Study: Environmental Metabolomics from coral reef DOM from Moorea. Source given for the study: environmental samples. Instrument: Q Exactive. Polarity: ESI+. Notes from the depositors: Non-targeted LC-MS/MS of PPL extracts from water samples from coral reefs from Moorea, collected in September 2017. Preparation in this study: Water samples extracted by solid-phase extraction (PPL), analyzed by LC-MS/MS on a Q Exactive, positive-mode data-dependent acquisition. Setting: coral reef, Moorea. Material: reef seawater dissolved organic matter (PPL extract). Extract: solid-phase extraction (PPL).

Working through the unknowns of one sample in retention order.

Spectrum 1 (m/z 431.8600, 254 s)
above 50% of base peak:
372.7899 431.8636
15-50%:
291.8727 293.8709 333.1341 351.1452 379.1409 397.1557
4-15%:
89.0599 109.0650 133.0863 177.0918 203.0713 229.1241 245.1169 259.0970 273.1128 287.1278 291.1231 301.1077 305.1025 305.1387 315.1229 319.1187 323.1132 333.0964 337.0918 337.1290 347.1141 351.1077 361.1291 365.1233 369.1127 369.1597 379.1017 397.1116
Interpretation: Small ions: 133.0863 C6H13O3+, 109.0650 C7H9O+, 89.0599 C4H9O2+. Often a marker: 89.0599 (polyethylene glycol unit); isomers are possible.

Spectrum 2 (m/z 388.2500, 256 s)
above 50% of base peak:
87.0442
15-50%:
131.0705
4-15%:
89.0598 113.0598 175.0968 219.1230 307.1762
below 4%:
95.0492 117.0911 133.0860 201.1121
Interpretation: Small ions: 131.0705 C6H11O3+, 113.0598 C6H9O2+, 89.0598 C4H9O2+, 87.0442 C4H7O2+.

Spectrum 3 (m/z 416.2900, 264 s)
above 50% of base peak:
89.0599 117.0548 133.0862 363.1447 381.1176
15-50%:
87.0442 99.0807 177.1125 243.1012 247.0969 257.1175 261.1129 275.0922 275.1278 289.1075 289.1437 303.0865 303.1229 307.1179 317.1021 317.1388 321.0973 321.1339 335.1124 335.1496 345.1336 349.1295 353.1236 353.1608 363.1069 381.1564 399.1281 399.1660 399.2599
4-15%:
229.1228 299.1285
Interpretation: Small ions: 133.0862 C6H13O3+, 117.0548 C5H9O3+, 99.0807 C6H11O+, 89.0599 C4H9O2+, 87.0442 C4H7O2+. Often a marker: 133.0862 (polyethylene glycol unit), 89.0599 (polyethylene glycol unit); isomers are possible.

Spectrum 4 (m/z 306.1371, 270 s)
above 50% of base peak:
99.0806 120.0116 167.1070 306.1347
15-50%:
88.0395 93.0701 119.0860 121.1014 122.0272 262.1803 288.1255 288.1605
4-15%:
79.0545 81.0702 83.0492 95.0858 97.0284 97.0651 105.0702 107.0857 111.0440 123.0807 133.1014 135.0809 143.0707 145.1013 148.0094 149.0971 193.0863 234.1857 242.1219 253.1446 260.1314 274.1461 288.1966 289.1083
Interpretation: Neutral losses: H2O to 288.1255. C13H24NO5S+; most likely C13H23NO5S as [M+H]+. No structure assigned.

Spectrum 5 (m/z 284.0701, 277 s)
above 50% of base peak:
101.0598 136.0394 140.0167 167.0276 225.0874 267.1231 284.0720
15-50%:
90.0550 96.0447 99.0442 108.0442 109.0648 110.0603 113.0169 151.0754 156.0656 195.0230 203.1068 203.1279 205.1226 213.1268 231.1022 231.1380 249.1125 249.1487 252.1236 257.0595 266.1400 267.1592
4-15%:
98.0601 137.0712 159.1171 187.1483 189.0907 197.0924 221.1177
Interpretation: Neutral losses: HCN to 257.0595. C11H14N3O4S+; most likely C11H13N3O4S as [M+H]+. No structure assigned. Likely class: Carboxylic acids and derivatives. This scan alone may not settle the call.

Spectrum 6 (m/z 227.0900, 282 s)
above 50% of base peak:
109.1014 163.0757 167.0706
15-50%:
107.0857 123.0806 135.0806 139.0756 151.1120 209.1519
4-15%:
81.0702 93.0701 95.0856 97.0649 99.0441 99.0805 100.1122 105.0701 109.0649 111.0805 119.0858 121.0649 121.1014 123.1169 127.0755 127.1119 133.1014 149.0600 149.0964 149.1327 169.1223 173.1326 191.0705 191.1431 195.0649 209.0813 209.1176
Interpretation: Small ions: 167.0706 C9H11O3+, 151.1120 C10H15O+, 139.0756 C8H11O2+, 135.0806 C9H11O+, 127.1119 C8H15O+, 123.0806 C8H11O+, 109.1014 C8H13+, 107.0857 C8H11+.

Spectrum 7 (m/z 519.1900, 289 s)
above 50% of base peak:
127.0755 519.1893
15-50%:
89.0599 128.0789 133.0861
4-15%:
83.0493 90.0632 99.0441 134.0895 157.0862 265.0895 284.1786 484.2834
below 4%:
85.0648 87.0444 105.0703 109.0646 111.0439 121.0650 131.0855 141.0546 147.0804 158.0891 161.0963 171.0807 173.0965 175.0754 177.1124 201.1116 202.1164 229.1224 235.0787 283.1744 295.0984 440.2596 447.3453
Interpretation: Small ions: 157.0862 C8H13O3+, 133.0861 C6H13O3+, 127.0755 C7H11O2+, 109.0646 C7H9O+, 99.0441 C5H7O2+, 89.0599 C4H9O2+, 83.0493 C5H7O+. Often a marker: 133.0861 (polyethylene glycol unit), 89.0599 (polyethylene glycol unit); isomers are possible.

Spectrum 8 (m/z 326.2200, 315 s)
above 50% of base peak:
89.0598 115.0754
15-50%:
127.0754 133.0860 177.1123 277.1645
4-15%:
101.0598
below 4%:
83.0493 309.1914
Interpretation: Small ions: 133.0860 C6H13O3+, 115.0754 C6H11O2+, 101.0598 C5H9O2+, 89.0598 C4H9O2+. Often a marker: 133.0860 (polyethylene glycol unit), 89.0598 (polyethylene glycol unit); isomers are possible.

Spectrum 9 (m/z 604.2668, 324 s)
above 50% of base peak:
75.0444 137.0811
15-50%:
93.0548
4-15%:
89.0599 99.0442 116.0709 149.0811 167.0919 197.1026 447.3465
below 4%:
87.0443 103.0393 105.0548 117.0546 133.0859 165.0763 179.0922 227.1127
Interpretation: Small ions: 167.0919 C6H15O5+, 149.0811 C6H13O4+, 137.0811 C5H13O4+, 99.0442 C5H7O2+, 93.0548 C3H9O3+, 75.0444 C3H7O2+.

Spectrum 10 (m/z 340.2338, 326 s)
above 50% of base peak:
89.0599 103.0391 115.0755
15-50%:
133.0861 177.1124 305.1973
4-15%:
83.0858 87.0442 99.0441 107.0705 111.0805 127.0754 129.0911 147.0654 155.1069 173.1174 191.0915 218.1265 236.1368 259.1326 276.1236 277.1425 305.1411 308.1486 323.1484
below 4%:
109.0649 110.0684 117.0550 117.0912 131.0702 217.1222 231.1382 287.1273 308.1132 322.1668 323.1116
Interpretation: Neutral losses: H2O + NH3 to 305.1973. C15H34NO7+; most likely C15H30O7 as [M+NH4]+. No structure assigned. This scan alone may not settle the call.

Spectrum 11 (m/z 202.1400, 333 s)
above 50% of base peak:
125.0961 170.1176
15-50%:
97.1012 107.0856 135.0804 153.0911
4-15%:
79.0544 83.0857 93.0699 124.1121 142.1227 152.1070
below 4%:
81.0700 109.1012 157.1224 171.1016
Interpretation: Unassigned.

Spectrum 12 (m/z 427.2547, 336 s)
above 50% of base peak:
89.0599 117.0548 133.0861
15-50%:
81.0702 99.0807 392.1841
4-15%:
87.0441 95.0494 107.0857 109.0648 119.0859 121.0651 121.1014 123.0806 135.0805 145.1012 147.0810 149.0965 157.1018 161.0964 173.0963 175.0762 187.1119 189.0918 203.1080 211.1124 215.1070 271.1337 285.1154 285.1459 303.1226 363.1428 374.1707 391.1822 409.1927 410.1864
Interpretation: C19H39O10+; most likely C19H38O10 as [M+H]+. No structure assigned.

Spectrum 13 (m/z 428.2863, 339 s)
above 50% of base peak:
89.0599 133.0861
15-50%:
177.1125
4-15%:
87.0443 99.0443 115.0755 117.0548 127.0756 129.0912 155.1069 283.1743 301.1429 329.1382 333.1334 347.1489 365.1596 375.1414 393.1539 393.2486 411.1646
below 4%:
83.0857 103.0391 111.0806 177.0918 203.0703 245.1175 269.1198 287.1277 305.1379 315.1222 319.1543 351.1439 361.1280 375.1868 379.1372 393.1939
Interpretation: Neutral losses: H2O + NH3 to 393.2486. C19H42NO9+; most likely C19H38O9 as [M+NH4]+. No structure assigned.

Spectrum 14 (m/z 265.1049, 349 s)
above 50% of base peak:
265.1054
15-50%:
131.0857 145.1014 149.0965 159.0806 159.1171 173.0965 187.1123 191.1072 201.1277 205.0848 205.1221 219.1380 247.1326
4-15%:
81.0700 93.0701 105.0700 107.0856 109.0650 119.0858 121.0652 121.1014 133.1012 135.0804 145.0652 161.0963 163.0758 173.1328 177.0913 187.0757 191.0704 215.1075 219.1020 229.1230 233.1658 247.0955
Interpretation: Neutral losses: H2O to 247.0955, C2H4O2 to 205.0848. C12H18NaO5+; most likely C12H18O5 as [M+Na]+. No structure assigned.

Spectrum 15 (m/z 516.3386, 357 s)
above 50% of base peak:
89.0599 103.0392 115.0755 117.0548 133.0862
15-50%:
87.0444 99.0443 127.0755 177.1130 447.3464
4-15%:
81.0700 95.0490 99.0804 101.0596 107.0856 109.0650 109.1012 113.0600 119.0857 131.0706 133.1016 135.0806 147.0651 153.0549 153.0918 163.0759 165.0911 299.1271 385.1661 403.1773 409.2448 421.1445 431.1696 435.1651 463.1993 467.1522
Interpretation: Small ions: 133.0862 C6H13O3+, 127.0755 C7H11O2+, 117.0548 C5H9O3+, 115.0755 C6H11O2+, 103.0392 C4H7O3+, 99.0443 C5H7O2+, 89.0599 C4H9O2+, 87.0444 C4H7O2+. Often a marker: 133.0862 (polyethylene glycol unit), 89.0599 (polyethylene glycol unit); isomers are possible. Tentative formulas, best first: C23H50NO11+ (score 0.51, explains 79%). If right, neutral C23H46O11, [M+NH4]+.

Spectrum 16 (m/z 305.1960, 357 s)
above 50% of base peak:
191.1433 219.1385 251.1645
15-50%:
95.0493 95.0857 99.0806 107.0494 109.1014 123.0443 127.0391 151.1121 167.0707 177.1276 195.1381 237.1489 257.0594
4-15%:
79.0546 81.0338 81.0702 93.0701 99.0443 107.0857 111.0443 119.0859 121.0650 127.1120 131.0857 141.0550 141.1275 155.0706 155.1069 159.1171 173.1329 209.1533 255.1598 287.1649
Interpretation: Neutral losses: 3 H2O to 251.1645. C15H29O6+; most likely C15H28O6 as [M+H]+. No structure assigned. This scan alone may not settle the call.
